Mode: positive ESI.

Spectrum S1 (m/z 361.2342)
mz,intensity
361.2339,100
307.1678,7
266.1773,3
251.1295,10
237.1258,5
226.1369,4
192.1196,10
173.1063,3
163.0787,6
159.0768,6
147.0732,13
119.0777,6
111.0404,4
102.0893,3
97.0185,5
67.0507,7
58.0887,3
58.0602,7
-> The ion is C20H34NaO4+. This ion alone may not settle the call. It comes off at 1.4 min.

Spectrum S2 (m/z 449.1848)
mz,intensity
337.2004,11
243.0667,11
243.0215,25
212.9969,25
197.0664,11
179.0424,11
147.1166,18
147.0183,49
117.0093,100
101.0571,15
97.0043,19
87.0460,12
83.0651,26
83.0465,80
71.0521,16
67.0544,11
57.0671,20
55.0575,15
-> By mass alone: 147.1166 C11H15+, 67.0544 C5H7+. It comes off at 1.4 min.

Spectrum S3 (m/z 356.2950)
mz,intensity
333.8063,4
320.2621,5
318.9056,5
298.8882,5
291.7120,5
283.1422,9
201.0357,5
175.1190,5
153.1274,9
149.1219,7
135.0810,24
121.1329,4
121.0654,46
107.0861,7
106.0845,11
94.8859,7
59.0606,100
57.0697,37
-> By mass alone: 153.1274 C10H17O+, 59.0606 C2H7N2+, 57.0697 C4H9+. It comes off at 1.5 min.

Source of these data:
Preparation in this study: Urine frozen at -80 C; analysed by Q-TOF LC-MS/MS in positive mode; pooled group samples injected at two volumes.
This injection: run type: pooled QC; method: Q-TOF LC-MS/MS positive mode
Study: Metabolomics Workbench ST000329 - GNPS - Minimal change disease and focal segmental sclerosis in urine
MassIVE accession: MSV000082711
